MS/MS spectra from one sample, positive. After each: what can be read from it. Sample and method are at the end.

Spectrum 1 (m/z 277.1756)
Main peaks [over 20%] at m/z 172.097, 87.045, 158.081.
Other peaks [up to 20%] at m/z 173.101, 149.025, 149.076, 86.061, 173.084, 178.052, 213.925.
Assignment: Best ion formula, uncertain: C12H25N2O5+. It comes off at 95 s.
Annotated peaks: 87.045 C4H7O2+ | 158.081 C7H12NO3+ | 172.097 C8H14NO3+

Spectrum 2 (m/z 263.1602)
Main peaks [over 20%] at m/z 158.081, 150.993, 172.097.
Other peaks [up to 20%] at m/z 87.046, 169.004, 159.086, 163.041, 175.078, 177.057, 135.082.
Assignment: Best ion formula, uncertain: C11H23N2O5+. A better scan would help confirm this. It comes off at 96 s.
Annotated peaks: 158.081 C7H12NO3+ | 172.097 C8H14NO3+ (C3H9NO2 lost)

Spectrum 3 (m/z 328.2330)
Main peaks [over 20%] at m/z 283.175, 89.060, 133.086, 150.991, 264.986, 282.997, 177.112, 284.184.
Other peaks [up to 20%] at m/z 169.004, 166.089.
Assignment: Ion C14H34NO7+, likely [M+NH4]+ of C14H30O7; structure open. It comes off at 97 s.
Candidates for C14H30O7 [M+NH4]+, with the chance of each: CCOCCOCCOCCOCCOCCOCCO, p=18% | CCC(O)COCCOCCOCCOCCOCCO, p=6% | none of these, p=76%
Annotated peaks: 89.060 C4H9O2+ | 133.086 C6H13O3+ | 177.112 C8H17O4+ | 283.175 C12H27O7+ (C2H7N lost)

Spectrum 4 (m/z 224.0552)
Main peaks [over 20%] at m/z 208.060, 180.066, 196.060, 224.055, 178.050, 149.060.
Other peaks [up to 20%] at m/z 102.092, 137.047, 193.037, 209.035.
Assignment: The ion is C10H10NO5+. It comes off at 97 s.
Candidates, with the chance of each: 6,7-dimethoxy-4H-1,4-benzoxazine-2,3-dione, COc1cc2[nH]c(=O)c(=O)oc2cc1OC as [M+H]+, p=10% | 2,4-Dihydroxy-6,7-dimethoxy-2H-1,4-benzoxazin-3(4H)-one, COc1cc2c(cc1OC)N(O)C(=O)C(O)O2 as [M+H-H2O]+, p=4% | 2,4-Dihydroxy-7,8-dimethoxy-2H-1,4-benzoxazin-3(4H)-one, COc1ccc2c(c1OC)OC(O)C(=O)N2O as [M+H-H2O]+, p=4% | none of these, p=82%
Annotated peaks: 137.047 C7H7NO2+• | 149.060 C9H9O2+ (CHNO3 lost) | 178.050 C9H8NO3+ (CH2O2 lost) | 180.066 C9H10NO3+ (CO2 lost) | 193.037 C9H7NO4+• | 196.060 C9H10NO4+ (CO lost) | 224.055 C10H10NO5+ (precursor)

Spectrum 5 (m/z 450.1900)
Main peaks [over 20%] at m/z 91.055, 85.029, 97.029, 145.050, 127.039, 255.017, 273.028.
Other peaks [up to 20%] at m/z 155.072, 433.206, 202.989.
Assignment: By mass alone: 127.039 C6H7O3+, 97.029 C5H5O2+, 91.055 C7H7+, 85.029 C4H5O2+. Possible markers: 91.055 (benzyl or tropylium). Formula: undetermined. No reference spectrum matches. It comes off at 98 s.

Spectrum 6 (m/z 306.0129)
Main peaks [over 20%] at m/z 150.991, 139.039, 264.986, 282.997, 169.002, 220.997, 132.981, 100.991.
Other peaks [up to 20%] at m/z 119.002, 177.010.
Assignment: Probably not a sample metabolite as such: calcium adduct ion, CaC9H11N2O6Na+. It comes off at 99 s.

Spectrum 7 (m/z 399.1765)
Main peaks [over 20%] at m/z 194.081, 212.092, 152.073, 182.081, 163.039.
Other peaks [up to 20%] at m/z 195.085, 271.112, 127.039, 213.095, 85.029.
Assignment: Ion C18H27N2O8+, likely [M+H]+ of C18H26N2O8; structure open. It comes off at 102 s.
Annotated peaks: 85.029 C4H5O2+ | 127.039 C6H7O3+ | 163.039 C9H7O3+ | 182.081 C9H12NO3+ | 194.081 C10H12NO3+ | 212.092 C10H14NO4+

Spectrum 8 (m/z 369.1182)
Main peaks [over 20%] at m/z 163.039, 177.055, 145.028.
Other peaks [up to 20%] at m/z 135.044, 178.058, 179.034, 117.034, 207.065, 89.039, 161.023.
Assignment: Likely 3-O-Feruloylquinic acid, COc1cc(C=CC(=O)OC2CC(O)(C(=O)O)CC(O)C2O)ccc1O or a close isomer (C17H20O9, [M+H]+). It comes off at 103 s.
Candidates for C17H20O9 [M+H]+, with the chance of each: 4-Feruloylquinic acid, COc1cc(C=CC(=O)OC2C(O)CC(O)(C(=O)O)CC2O)ccc1O, p=9% | 3-O-Feruloylquinic acid, COc1cc(C=CC(=O)OC2CC(O)(C(=O)O)CC(O)C2O)ccc1O, p=8% | COc1ccc(C=CC(=O)OC2C(O)CC(O)(C(=O)O)CC2O)cc1O, p=3% | none of these, p=80%
Annotated peaks: 117.034 C8H5O+ | 135.044 C8H7O2+ | 145.028 C9H5O2+ | 163.039 C9H7O3+ | 177.055 C10H9O3+ | 179.034 C9H7O4+

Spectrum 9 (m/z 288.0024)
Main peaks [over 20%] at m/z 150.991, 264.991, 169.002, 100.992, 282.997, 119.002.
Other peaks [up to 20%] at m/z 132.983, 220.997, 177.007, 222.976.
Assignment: Probably not a sample metabolite as such: calcium adduct ion, CaC9H9N2O5Na+. It comes off at 106 s.

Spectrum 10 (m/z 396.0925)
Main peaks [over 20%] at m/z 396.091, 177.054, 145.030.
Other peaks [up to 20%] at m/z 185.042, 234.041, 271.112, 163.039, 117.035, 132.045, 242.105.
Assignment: Tentatively DIMBOA + O-Hex, COc1ccc2c(c1)OC(OC1OC(CO)C(O)C(O)C1O)C(=O)N2O or a related isomer (C15H19NO10, [M+Na]+). A better scan would help confirm this. It comes off at 110 s.
Candidates for C15H19NO10 [M+Na]+, with the chance of each: DIMBOA + O-Hex, COc1ccc2c(c1)OC(OC1OC(CO)C(O)C(O)C1O)C(=O)N2O, p=68% | none of these, p=32%
Annotated peaks: 132.045 C8H6NO+ | 163.039 C9H7O3+ | 177.054 C10H9O3+ | 185.042 C6H10NaO5+ | 396.091 C15H19NNaO10+ (precursor)

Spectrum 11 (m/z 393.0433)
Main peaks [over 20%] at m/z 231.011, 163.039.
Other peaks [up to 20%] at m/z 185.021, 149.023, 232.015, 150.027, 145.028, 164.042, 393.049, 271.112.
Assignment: [M+Na]+ of C15H14O11; best candidate, uncertain: 2-O-Caffeoylhydroxycitric acid, O=C(O)CC(O)(C(=O)O)C(OC(=O)C=Cc1ccc(O)c(O)c1)C(=O)O. It comes off at 111 s.
Candidates for C15H14O11 [M+Na]+, with the chance of each: 2-O-Caffeoylhydroxycitric acid, O=C(O)CC(O)(C(=O)O)C(OC(=O)C=Cc1ccc(O)c(O)c1)C(=O)O, p=59% | none of these, p=41%
Annotated peaks: 145.028 C9H5O2+ | 149.023 C8H5O3+ | 163.039 C9H7O3+ | 185.021 C9H6NaO3+ | 231.011 C6H8NaO8+

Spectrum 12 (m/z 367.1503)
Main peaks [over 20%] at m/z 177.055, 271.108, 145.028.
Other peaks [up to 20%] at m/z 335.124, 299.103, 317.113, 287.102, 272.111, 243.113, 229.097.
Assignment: Ion C17H23N2O7+, likely [M+H]+ of C17H22N2O7; structure open. It comes off at 111 s.
Annotated peaks: 145.028 C9H5O2+ | 177.055 C10H9O3+ | 229.097 C13H13N2O2+ | 243.113 C14H15N2O2+ | 271.108 C15H15N2O3+ (C2H8O4 lost) | 287.102 C15H15N2O4+ (C2H8O3 lost) | 299.103 C16H15N2O4+ (CH8O3 lost) | 317.113 C16H17N2O5+ (CH6O2 lost) | 335.124 C16H19N2O6+ (CH4O lost)

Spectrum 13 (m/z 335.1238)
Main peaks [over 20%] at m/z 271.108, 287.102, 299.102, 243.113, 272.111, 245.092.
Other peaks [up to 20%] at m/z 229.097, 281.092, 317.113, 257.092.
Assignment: Ion C16H19N2O6+, likely [M+H]+ of C16H18N2O6; structure open. It comes off at 113 s.
Annotated peaks: 229.097 C13H13N2O2+ | 243.113 C14H15N2O2+ (C2H4O4 lost) | 245.092 C13H13N2O3+ (C3H6O3 lost) | 257.092 C14H13N2O3+ (C2H6O3 lost) | 271.108 C15H15N2O3+ (CH2O2 + H2O lost) | 281.092 C16H13N2O3+ (3 H2O lost) | 287.102 C15H15N2O4+ (CH4O2 lost) | 299.102 C16H15N2O4+ (2 H2O lost) | 317.113 C16H17N2O5+ (H2O lost)

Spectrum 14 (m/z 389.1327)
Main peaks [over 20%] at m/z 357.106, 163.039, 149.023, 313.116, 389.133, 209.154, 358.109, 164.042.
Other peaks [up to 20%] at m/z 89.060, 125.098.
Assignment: Best ion formula, uncertain: C17H22N2NaO7+. This ion alone may not settle the call. It comes off at 113 s.
Annotated peaks: 89.060 C4H9O2+ | 149.023 C8H5O3+ | 163.039 C9H7O3+ | 209.154 C13H21O2+ | 313.116 C15H18N2NaO4+ (C2H4O3 lost) | 357.106 C16H18N2NaO6+ (CH4O lost) | 389.133 C17H22N2NaO7+ (precursor)

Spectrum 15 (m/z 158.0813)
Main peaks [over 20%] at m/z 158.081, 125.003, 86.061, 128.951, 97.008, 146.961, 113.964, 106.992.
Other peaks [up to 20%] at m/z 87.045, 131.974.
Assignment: The ion is C7H12NO3+. This ion alone may not settle the call. Much of the strong signal is not assigned to this ion. It comes off at 114 s.

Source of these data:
Source: Zea mays
Mass spectrometer: Q-Exactive
Method: Q-Exactive LC-MS/MS
Health: infected
Dataset: 3D-Maize I
